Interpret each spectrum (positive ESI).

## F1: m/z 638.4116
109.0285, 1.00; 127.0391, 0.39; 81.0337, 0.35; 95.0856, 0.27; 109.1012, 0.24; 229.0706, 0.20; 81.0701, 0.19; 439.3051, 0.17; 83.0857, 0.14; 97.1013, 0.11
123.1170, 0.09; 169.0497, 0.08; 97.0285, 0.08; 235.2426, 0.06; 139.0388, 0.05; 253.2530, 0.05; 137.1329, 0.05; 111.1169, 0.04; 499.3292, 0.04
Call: Fragments with one fitting formula: 127.0391 C6H7O3+, 109.1012 C8H13+, 109.0285 C6H5O2+, 95.0856 C7H11+, 81.0337 C5H5O+. RT = 665 s

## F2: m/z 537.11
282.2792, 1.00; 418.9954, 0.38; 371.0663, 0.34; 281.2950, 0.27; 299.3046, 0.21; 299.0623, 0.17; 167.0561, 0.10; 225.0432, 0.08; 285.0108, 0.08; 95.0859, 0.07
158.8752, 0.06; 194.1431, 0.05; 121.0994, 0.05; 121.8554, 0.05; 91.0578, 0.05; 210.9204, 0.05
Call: Fragments with one fitting formula: 167.0561 C6H7N4O2+, 95.0859 C7H11+. RT = 687 s

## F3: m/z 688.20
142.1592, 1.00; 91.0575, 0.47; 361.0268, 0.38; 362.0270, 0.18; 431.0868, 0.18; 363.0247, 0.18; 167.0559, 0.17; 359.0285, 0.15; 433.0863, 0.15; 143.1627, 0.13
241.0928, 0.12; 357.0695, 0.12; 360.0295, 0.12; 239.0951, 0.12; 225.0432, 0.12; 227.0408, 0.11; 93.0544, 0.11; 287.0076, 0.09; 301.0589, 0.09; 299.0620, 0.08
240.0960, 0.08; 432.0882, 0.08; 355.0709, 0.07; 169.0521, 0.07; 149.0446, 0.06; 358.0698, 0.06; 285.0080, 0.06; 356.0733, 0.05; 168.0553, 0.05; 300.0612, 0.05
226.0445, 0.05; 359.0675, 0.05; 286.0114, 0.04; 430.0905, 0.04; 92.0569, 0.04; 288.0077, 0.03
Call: Likely siloxane background ion. A better scan would help confirm this. (p = 0.93). RT = 688 s

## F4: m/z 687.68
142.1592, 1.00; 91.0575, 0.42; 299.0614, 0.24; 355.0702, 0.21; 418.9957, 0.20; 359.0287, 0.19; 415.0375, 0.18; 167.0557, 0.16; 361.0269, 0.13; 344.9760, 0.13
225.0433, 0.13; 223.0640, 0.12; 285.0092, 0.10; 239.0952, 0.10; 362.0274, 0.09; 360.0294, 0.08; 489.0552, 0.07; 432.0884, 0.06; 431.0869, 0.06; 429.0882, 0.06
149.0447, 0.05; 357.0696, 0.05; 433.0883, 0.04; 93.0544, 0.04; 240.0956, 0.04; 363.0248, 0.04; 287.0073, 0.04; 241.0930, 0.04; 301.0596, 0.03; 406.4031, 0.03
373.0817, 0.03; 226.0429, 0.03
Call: Likely siloxane background ion. (p = 0.95). RT = 689 s

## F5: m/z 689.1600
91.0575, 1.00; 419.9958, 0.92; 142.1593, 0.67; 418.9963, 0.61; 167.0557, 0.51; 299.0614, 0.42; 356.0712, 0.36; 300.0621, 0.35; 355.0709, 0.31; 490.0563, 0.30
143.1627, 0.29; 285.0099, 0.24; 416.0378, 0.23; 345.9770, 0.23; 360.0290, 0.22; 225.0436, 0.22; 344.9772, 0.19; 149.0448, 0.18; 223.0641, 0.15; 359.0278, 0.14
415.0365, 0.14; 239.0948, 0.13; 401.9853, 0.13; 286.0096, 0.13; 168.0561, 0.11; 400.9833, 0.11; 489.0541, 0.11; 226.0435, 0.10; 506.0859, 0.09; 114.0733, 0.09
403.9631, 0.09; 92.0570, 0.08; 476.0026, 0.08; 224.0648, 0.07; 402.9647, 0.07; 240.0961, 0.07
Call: Fragments with one fitting formula: 168.0561 C10H6N3+, 149.0448 C5H9O5+, 142.1593 C9H20N+. RT = 692 s

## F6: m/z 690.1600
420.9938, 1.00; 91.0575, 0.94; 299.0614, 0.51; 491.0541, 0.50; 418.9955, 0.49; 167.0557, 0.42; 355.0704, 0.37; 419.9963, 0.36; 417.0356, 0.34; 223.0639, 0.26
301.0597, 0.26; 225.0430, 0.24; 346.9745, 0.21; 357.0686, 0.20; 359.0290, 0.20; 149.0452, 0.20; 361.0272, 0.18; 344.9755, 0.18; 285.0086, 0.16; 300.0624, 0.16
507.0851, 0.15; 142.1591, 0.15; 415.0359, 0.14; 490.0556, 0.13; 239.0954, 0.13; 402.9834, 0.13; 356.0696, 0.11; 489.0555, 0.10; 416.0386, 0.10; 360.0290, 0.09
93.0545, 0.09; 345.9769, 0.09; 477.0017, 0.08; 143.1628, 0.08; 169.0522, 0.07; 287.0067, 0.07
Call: Fragments with one fitting formula: 142.1591 C9H20N+, 93.0545 C3H9O3+. RT = 693 s

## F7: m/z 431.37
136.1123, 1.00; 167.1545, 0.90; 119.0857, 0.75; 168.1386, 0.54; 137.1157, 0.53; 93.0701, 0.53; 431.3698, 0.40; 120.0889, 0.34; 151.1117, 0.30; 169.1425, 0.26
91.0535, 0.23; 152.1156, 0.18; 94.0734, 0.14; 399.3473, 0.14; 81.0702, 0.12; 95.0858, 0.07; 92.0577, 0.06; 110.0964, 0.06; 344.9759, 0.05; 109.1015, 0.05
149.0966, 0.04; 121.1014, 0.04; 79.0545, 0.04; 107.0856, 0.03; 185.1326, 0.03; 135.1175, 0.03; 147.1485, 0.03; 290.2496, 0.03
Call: Fragments with one fitting formula: 168.1386 C10H18NO+, 167.1545 C10H19N2+, 136.1123 C9H14N+, 119.0857 C9H11+, 93.0701 C7H9+. RT = 704 s

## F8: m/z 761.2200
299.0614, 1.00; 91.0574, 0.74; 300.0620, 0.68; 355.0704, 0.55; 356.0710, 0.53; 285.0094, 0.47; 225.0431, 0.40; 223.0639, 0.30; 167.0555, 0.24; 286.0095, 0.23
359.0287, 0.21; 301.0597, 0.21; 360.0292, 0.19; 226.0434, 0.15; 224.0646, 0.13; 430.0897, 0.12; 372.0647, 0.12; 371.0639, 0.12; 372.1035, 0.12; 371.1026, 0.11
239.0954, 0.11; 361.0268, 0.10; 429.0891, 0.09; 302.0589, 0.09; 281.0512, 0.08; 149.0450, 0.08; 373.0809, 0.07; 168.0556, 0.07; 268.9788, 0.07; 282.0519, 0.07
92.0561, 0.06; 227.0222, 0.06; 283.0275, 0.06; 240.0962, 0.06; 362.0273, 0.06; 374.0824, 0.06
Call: Fragments with one fitting formula: 168.0556 C10H6N3+, 149.0450 C5H9O5+. RT = 779 s

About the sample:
Source given for the study: environmental samples
MS platform: Q Exactive
Study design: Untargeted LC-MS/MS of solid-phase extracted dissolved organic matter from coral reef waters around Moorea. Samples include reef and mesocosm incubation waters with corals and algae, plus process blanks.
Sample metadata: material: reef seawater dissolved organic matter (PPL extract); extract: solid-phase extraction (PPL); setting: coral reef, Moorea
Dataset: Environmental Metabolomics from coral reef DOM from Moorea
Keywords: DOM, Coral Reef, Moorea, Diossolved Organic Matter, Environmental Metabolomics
